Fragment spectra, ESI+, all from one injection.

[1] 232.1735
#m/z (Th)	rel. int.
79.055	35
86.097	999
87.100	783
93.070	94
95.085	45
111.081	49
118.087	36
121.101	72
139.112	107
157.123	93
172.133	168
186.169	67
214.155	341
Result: C11H23N2O3+; most likely C11H22N2O3 as [M+H]+. No structure assigned. The selected precursor is its M+1 isotope peak. Estimated probability 0.93. RT 0.9 min.

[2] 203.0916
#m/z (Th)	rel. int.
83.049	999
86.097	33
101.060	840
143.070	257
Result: Best ion formula, uncertain: C9H15O5+. Estimated probability 0.70. RT 0.9 min.
Fragment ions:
143.070 = C7H11O3+ (C2H4O2 lost)
101.060 = C5H9O2+
83.049 = C5H7O+

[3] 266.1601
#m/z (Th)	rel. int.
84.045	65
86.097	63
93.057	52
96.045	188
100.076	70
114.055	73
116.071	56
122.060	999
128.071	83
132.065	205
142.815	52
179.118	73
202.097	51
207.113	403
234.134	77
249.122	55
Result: Low-mass fragments fit 132.065 C5H10NO3+, 116.071 C5H10NO2+, 100.076 C5H10NO+, 86.097 C5H12N+. RT 0.9 min.

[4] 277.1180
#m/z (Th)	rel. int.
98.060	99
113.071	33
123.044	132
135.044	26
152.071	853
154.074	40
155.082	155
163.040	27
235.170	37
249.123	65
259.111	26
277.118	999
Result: Likely JS-3, O=C1NC(Cc2ccc(O)c(O)c2)C(=O)N2CCCC12 or a close isomer (C14H16N2O4, [M+H]+). Class: Carboxylic acids and derivatives. Estimated probability 0.73. RT 0.9 min.
Fragment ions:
277.118 = C14H17N2O4+ (precursor)
249.123 = C13H17N2O3+ (CO lost)
155.082 = C7H11N2O2+
152.071 = C8H10NO2+
123.044 = C7H7O2+
98.060 = C5H8NO+
Ranked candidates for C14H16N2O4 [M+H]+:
JS-3, O=C1NC(Cc2ccc(O)c(O)c2)C(=O)N2CCCC12: 73%
other: 27%

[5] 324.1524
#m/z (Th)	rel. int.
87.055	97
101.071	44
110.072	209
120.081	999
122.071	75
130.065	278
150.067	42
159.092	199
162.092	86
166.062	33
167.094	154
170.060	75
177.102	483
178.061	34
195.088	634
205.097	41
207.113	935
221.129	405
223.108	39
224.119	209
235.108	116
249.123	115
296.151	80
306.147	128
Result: Low-mass fragments fit 159.092 C10H11N2+, 130.065 C9H8N+, 120.081 C8H10N+, 87.055 C3H7N2O+. Possible markers: 159.092 (tryptophan immonium), 130.065 (indole methylene), 120.081 (phenylalanine immonium). RT 1.1 min.

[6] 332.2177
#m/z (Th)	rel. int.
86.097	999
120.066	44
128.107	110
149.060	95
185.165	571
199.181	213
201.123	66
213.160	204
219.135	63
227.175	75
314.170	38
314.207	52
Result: C15H30N3O5+; most likely C15H29N3O5 as [M+H]+. No structure assigned. Estimated probability 0.95. RT 1.0 min.
Fragment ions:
314.207 = C15H28N3O4+ (H2O lost)
227.175 = C12H23N2O2+
219.135 = C9H19N2O4+
213.160 = C11H21N2O2+
201.123 = C9H17N2O3+
199.181 = C11H23N2O+
185.165 = C10H21N2O+
149.060 = C9H9O2+
128.107 = C7H14NO+
120.066 = C4H10NO3+
86.097 = C5H12N+
Ranked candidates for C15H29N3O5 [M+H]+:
Ile-Ile-Ser, CCC(C)C(N)C(=O)NC(C(=O)NC(CO)C(=O)O)C(C)CC: 9%
Ile-Leu-Ser, CCC(C)C(N)C(=O)NC(CC(C)C)C(=O)NC(CO)C(=O)O: 8%
Leu-Ile-Ser, CCC(C)C(NC(=O)C(N)CC(C)C)C(=O)NC(CO)C(=O)O: 7%
Leu-Leu-Ser, CC(C)CC(N)C(=O)NC(CC(C)C)C(=O)NC(CO)C(=O)O: 5%
other: 71%

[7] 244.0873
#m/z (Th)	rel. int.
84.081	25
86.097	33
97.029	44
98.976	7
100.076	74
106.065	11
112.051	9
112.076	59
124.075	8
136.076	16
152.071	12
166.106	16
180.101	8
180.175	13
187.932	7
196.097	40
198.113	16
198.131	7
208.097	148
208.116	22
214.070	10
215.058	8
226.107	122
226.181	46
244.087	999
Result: Low-mass fragments fit 112.051 C4H6N3O+, 106.065 C7H8N+. RT 1.0 min.

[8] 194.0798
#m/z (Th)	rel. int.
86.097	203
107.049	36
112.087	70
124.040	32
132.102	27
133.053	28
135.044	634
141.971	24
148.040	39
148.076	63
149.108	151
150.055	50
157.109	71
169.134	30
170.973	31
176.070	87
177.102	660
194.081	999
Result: Precursor loses H2O to 176.070. Low-mass fragments fit 112.087 C5H10N3+, 86.097 C5H12N+. Possible markers: 86.097 (leucine or isoleucine immonium). RT 1.0 min.

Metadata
Organism or sample type: Amycolatopsis
Acquired on: Q-Exactive
Preparation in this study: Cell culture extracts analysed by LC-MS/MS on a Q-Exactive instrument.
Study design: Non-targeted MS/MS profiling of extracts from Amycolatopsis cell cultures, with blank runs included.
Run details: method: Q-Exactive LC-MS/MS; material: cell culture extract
Study: Amycolatopsis Extracts
